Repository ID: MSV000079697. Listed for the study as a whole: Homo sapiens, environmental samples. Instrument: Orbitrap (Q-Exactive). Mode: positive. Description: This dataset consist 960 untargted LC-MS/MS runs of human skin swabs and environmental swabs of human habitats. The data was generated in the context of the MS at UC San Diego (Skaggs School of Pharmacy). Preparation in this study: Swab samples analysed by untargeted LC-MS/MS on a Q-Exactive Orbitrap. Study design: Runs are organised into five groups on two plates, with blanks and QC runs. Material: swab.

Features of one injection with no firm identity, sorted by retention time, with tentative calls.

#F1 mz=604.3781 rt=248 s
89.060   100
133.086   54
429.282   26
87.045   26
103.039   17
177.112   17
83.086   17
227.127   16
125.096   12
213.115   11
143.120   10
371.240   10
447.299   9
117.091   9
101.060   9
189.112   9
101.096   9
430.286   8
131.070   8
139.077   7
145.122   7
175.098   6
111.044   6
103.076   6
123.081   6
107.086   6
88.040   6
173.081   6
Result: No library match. Formula: undetermined. Small ions: 103.039 C4H7O3+, 89.060 C4H9O2+, 87.045 C4H7O2+.

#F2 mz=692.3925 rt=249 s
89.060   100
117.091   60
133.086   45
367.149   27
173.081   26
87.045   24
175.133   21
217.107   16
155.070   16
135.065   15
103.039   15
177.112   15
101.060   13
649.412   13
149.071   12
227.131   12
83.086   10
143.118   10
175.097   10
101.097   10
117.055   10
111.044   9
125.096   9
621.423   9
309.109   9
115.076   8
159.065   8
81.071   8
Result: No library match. Formula: undetermined. Small ions: 117.091 C6H13O2+, 89.060 C4H9O2+, 87.045 C4H7O2+.

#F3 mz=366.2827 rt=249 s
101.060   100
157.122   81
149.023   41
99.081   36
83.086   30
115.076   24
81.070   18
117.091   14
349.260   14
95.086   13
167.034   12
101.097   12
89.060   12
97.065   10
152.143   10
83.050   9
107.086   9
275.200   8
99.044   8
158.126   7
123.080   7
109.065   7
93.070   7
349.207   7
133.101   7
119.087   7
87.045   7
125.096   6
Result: Ion C18H40NO6+, likely [M+NH4]+ of C18H36O6; structure open.
Possible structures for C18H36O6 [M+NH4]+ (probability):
7% CC1COC(C)COC(C)COC(C)COC(C)COC(C)CO1
4% 1,5,9,13,17,21-hexaoxacyclotetracosane, C1COCCCOCCCOCCCOCCCOCCCOC1
4% C=CCOCC(C)OCC(C)OCC(C)OCC(C)OCC(C)O
85% other

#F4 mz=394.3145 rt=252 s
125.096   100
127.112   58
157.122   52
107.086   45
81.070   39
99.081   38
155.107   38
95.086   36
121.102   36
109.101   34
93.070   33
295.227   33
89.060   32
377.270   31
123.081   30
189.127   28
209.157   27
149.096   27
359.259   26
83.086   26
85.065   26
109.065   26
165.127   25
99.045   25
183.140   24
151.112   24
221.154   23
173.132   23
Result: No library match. Ranked ion formulas (unconfirmed): C20H44NO6+, score 0.25. Small ions: 157.122 C9H17O2+, 127.112 C8H15O+, 125.096 C8H13O+.

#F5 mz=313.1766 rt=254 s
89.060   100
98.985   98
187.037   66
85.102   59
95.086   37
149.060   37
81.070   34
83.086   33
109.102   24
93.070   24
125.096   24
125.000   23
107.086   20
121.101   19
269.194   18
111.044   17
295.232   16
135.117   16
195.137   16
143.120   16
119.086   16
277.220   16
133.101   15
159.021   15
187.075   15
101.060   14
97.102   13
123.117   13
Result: Best ion formula, uncertain: C18H26NaO3+. Another ion of the same compound would help confirm this.

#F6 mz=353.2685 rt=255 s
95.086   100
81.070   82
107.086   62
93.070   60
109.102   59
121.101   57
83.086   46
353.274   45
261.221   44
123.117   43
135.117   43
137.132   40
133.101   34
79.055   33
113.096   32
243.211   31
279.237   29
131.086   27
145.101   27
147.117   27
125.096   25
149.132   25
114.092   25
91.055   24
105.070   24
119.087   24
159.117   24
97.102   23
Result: A weak lead: MG 18:3, C21H36O4, [M+H]+.

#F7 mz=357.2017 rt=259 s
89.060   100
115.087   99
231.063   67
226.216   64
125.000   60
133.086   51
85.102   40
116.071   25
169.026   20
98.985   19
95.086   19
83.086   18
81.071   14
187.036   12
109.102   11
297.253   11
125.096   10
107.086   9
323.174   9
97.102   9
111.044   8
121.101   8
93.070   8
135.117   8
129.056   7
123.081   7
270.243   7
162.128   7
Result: Best ion formula, uncertain: C20H30NaO4+. Another ion of the same compound would help confirm this.

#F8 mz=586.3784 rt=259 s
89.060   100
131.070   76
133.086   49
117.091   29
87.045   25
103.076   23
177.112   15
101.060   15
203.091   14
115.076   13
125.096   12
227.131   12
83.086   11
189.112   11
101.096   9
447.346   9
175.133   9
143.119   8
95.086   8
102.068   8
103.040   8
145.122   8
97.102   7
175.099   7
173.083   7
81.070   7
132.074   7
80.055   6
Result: Best ion formula, uncertain: C27H56NO12+. The call may need more than this one scan.
